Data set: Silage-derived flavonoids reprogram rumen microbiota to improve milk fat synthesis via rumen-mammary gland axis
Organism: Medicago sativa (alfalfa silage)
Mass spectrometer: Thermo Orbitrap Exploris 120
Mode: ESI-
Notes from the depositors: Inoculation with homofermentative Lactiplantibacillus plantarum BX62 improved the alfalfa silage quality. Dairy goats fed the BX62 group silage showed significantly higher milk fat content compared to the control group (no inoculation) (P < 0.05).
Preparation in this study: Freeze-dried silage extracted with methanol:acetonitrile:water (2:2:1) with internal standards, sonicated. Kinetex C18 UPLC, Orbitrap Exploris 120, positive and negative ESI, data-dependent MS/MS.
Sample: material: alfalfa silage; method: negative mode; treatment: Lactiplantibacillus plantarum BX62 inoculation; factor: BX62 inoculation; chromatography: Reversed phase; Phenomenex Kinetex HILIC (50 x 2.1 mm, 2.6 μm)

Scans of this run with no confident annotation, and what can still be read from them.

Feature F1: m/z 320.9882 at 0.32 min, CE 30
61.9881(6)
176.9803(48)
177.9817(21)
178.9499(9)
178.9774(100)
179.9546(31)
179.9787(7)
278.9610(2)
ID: Reads as inorganic or metal-containing ion. Estimated probability 0.80.

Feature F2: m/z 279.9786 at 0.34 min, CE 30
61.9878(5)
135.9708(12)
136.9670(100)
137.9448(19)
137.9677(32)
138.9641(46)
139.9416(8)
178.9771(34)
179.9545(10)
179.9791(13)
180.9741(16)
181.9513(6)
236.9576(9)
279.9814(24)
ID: Reads as inorganic or metal-containing ion. Estimated probability 0.80. The spectrum may be mixed.

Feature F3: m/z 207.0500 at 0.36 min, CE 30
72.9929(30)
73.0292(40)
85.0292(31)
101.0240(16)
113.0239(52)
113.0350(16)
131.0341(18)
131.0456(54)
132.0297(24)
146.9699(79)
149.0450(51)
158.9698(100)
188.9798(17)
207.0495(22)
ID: Ion formula C7H11O7-; adduct and structure open.

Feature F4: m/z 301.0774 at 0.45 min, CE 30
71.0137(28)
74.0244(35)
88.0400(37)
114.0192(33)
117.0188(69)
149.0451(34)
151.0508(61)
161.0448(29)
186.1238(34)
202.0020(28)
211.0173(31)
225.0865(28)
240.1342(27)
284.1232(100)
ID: Fragments with one fitting formula: 161.0448 C6H9O5-, 149.0451 C5H9O5-, 117.0188 C4H5O4-, 114.0192 C4H4NO3-, 88.0400 C3H6NO2-, 74.0244 C2H4NO2-, 71.0137 C3H3O2-. Often a marker: 161.0448 (hexose fragment), 74.0244 (glycinate); isomers are possible. No formula scored well. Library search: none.

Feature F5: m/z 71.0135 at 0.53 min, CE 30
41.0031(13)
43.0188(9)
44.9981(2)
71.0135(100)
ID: Ion formula C3H3O2-; adduct and structure open. May be an in-source fragment. Estimated probability 0.99.
Assigned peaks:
41.0031 C2HO- (loss of CH2O)
43.0188 C2H3O- (loss of CO)
44.9981 CHO2- (loss of C2H2)
71.0135 C3H3O2- (precursor)

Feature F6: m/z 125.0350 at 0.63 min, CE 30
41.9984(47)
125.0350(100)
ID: C5H5N2O2-; most likely C5H6N2O2 as [M-H]-. No structure assigned. A better scan would help confirm this. Estimated probability 0.91.
Chance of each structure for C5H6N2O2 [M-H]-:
Thymine, Cc1cnc(O)nc1O 0.27
6-methyl-1H-pyrimidine-2,4-dione, Cc1cc(=O)[nH]c(=O)[nH]1 0.11
4-ethenyl-5-hydroxy-1,3-dihydroimidazol-2-one, C=Cc1[nH]c(=O)[nH]c1O 0.06
something else 0.56
Assigned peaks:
41.9984 CNO- (loss of C4H5NO)
125.0350 C5H5N2O2- (precursor)

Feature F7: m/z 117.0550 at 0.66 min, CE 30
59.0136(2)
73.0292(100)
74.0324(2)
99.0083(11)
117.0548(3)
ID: C5H9O3-; most likely C5H10O3 as [M-H]-. No structure assigned. Estimated probability 0.84. The spectrum may be mixed.
Chance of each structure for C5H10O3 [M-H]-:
3-Hydroxy-2-methyl-[S-(R,R)]-butanoic acid, CC(O)C(C)C(=O)O 0.23
CCCC(O)C(=O)O 0.06
2-Hydroxy-3-methylbutyric acid, CC(C)C(O)C(=O)O 0.05
2-hydroxy-2-methylbutyric acid, CCC(C)(O)C(=O)O 0.04
something else 0.62
Assigned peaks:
73.0292 C3H5O2- (loss of C2H4O)
117.0548 C5H9O3- (precursor)

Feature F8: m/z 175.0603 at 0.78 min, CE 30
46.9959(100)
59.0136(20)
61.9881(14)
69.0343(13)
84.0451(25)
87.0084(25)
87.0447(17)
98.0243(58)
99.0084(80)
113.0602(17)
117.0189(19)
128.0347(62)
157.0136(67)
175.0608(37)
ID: Ion formula C7H11O5-; adduct and structure open.

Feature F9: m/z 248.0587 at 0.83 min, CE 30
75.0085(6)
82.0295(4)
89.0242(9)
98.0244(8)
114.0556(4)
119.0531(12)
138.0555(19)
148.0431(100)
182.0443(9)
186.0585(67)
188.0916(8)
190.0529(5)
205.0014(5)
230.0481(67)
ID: [M-H]- of C9H15NO5S, probably N-succinyl methionine, CSCCC(NC(=O)CCC(=O)O)C(=O)O. Estimated probability 0.72.
Chance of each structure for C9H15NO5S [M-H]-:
N-succinyl methionine, CSCCC(NC(=O)CCC(=O)O)C(=O)O 0.72
something else 0.28
Assigned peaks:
75.0085 C2H3O3-
82.0295 C4H4NO-
89.0242 C3H5O3-
98.0244 C4H4NO2-
114.0556 C5H8NO2-
119.0531 C5H11OS-
138.0555 C7H8NO2-
148.0431 C5H10NO2S- (*NC(CCSC)C(=O)O)
182.0443 C8H8NO4- (loss of CH6OS)
186.0585 C8H12NO2S- (loss of CH2O3)
188.0916 C8H14NO4- (loss of COS)
190.0529 C7H12NO3S- (*CC(=O)NC(CCSC)C(=O)O)
230.0481 C9H12NO4S- (loss of H2O)

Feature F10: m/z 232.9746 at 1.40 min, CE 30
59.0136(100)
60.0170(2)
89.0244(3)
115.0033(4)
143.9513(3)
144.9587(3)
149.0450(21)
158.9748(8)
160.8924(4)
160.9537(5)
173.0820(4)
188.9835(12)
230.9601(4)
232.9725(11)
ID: Candidate ion formulas, none certain: C7H5O7S-, score 0.53. Top candidate: [M-H]- of C7H6O7S. If C7H5O7S-: assigned ions: 160.9537 C4HO5S-, 158.9748 C5H3O4S-. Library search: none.

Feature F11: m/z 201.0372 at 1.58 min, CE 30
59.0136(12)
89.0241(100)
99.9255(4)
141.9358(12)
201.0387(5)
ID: C6H10NaO6-; most likely C6H12O6 as [M+Na-2H]-. No structure assigned. This ion alone may not settle the call. Estimated probability 0.79.
Assigned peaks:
59.0136 C2H3O2-
89.0241 C3H5O3-
201.0387 C6H10NaO6- (precursor)

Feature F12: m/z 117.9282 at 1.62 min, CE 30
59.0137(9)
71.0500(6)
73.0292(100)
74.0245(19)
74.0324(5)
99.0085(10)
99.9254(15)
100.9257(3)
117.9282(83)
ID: No formula scored well. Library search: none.

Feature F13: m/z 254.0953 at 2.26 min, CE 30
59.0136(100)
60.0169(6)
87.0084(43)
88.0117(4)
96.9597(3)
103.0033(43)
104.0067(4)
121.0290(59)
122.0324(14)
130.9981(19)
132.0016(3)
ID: Ion formula C9H17O8-; adduct and structure open. The selected precursor is its M+1 isotope peak. Estimated probability 0.98. The spectrum may be mixed.

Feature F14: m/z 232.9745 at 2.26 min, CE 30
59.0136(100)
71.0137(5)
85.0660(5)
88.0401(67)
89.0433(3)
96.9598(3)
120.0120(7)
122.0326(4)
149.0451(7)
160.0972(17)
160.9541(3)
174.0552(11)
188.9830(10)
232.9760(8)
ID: Fragments with one fitting formula: 71.0137 C3H3O2-, 59.0136 C2H3O2-. No formula scored well. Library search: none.

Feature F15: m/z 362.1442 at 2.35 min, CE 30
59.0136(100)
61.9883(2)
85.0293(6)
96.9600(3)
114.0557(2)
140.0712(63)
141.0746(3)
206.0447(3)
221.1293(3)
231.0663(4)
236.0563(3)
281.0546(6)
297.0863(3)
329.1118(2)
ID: Ion formula probably C15H24NO9-. Estimated probability 0.81.
Assigned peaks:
59.0136 C2H3O2-
85.0293 C4H5O2-
140.0712 C7H10NO2-
231.0663 C13H11O4-

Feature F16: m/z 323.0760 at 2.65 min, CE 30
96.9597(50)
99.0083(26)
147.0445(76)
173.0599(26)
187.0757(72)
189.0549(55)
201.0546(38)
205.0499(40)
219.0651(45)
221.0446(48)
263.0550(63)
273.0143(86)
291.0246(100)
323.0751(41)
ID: Ion formula C15H15O8-; adduct and structure open. Estimated probability 1.00.
Assigned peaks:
99.0083 C4H3O3-
147.0445 C9H7O2-
173.0599 C11H9O2-
187.0757 C12H11O2-
189.0549 C11H9O3-
201.0546 C12H9O3-
205.0499 C11H9O4-
219.0651 C12H11O4-
221.0446 C11H9O5-
263.0550 C13H11O6- (loss of C2H4O2)
323.0751 C15H15O8- (precursor)

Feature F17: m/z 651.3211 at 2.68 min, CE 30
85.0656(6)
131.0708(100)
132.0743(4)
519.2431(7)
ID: Ion formula probably C30H51O15-. Estimated probability 0.64.
Assigned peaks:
85.0656 C5H9O-
131.0708 C6H11O3-
519.2431 C24H39O12-

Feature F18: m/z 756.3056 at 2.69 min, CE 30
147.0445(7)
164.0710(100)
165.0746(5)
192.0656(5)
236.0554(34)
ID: No formula scored well. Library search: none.

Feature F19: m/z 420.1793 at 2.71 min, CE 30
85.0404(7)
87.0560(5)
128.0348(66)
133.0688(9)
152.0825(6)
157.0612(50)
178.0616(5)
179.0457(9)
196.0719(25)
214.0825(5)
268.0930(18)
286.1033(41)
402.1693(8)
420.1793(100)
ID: C17H30N3O7S-; most likely C17H31N3O7S as [M-H]-. No structure assigned. Estimated probability 0.85.
Assigned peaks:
85.0404 C3H5N2O-
87.0560 C3H7N2O-
128.0348 C5H6NO3-
133.0688 C6H13OS-
152.0825 C7H10N3O-
157.0612 C6H9N2O3-
178.0616 C8H8N3O2-
179.0457 C8H7N2O3-
196.0719 C8H10N3O3-
214.0825 C8H12N3O4-
268.0930 C11H14N3O5-
286.1033 C11H16N3O6-
402.1693 C17H28N3O6S- (loss of H2O)
420.1793 C17H30N3O7S- (precursor)

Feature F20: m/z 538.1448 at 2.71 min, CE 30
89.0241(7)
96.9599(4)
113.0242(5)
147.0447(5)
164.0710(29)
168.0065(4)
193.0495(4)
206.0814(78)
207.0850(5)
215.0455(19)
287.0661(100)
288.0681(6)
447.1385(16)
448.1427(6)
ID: Fragments with one fitting formula: 113.0242 C5H5O3-, 89.0241 C3H5O3-. Candidate ion formulas, none certain: C26H24N3O10-, score 0.17; C27H28N3O5S2-, score 0.08. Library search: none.

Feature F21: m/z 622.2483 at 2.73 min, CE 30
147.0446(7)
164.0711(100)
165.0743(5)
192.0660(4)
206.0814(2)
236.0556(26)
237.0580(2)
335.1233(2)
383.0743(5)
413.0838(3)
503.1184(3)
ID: No formula scored well. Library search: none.

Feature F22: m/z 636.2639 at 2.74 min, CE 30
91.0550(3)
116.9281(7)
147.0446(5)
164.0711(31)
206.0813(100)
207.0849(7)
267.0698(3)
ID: No formula scored well. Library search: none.

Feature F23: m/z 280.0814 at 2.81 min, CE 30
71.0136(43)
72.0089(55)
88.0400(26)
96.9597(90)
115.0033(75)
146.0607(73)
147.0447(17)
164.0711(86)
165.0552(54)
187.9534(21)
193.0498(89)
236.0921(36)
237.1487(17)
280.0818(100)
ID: C13H14NO6-; most likely C13H15NO6 as [M-H]-. No structure assigned. Class: Carboxylic acids and derivatives. Estimated probability 1.00.
Chance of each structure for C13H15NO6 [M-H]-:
O=C(O)CC(NC(=O)C(O)Cc1ccccc1)C(=O)O (in silico) 0.13
2-[(1-carboxy-2-phenylethyl)amino]butanedioic acid, O=C(O)CC(NC(Cc1ccccc1)C(=O)O)C(=O)O 0.04
something else 0.83
Assigned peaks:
71.0136 C3H3O2-
72.0089 C2H2NO2-
88.0400 C3H6NO2-
115.0033 C4H3O4-
146.0607 C9H8NO-
147.0447 C9H7O2-
164.0711 C9H10NO2-
165.0552 C9H9O3-
193.0498 C10H9O4- (loss of C3H5NO2)
236.0921 C12H14NO4- (loss of CO2)
280.0818 C13H14NO6- (precursor)

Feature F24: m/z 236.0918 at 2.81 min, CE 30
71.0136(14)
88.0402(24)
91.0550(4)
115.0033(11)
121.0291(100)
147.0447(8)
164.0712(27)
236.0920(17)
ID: Tentatively N-lactoyl-phenylalanine, CC(O)C(=O)NC(Cc1ccccc1)C(=O)O or a related isomer (C12H15NO4, [M-H]-). Estimated probability 0.60. The spectrum may be mixed.
Chance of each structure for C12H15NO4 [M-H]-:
N-lactoyl-phenylalanine, CC(O)C(=O)NC(Cc1ccccc1)C(=O)O 0.09
1-carboxyethylphenylalanine, CC(NC(Cc1ccccc1)C(=O)O)C(=O)O 0.06
something else 0.85
Assigned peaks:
71.0136 C3H3O2-
88.0402 C3H6NO2-
115.0033 C4H3O4-
121.0291 C7H5O2-
147.0447 C9H7O2- (loss of C3H7NO2)
164.0712 C9H10NO2- (loss of C3H4O2)
236.0920 C12H14NO4- (precursor)

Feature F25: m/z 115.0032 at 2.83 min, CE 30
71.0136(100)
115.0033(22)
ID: [M-H]- of C4H4O4, probably Fumaric acid, O=C(O)C=CC(=O)O. Estimated probability 0.81.
Chance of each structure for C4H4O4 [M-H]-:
Fumaric acid, O=C(O)C=CC(=O)O 0.81
something else 0.19
Assigned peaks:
71.0136 C3H3O2- (loss of CO2)
115.0033 C4H3O4- (precursor)

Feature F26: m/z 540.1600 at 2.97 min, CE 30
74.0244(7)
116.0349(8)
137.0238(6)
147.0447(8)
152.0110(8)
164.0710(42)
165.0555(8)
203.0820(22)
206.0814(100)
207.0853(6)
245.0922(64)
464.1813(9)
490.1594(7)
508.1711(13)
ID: Candidate ion formulas, none certain: C26H26N3O10-, score 0.63. Top candidate: [M-H]- of C26H27N3O10. If C26H26N3O10-: main product ions: 245.0922 C13H13N2O3-, 206.0814 C11H12NO3-, 203.0820 C11H11N2O2-, 165.0555 C9H9O3-, 164.0710 C9H10NO2-, 147.0447 C9H7O2-, 137.0238 C7H5O3-, 116.0349 C4H6NO3-, 74.0244 C2H4NO2-. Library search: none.

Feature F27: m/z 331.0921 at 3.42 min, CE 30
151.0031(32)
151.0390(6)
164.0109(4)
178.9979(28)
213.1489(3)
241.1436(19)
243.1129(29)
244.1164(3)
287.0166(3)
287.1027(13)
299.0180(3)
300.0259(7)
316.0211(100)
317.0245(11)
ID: Fragments with one fitting formula: 151.0390 C8H7O3-. No formula scored well. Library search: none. The spectrum may be mixed.

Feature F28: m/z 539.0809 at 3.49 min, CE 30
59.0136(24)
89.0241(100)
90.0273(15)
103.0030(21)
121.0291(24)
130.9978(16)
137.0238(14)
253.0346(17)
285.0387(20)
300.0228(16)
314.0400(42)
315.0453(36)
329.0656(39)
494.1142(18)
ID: Fragments with one fitting formula: 103.0030 C3H3O4-, 89.0241 C3H5O3-, 59.0136 C2H3O2-. Often a marker: 89.0241 (lactate); isomers are possible. Candidate ion formulas, none certain: C18H25N2O13P2-, score 0.14. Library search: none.

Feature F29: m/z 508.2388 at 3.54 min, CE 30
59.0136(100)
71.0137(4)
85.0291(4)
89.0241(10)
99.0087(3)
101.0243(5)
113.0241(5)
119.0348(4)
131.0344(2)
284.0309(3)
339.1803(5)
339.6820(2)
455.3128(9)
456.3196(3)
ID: Reads as multiply charged ion. This ion alone may not settle the call. Estimated probability 0.90. The spectrum may be mixed.
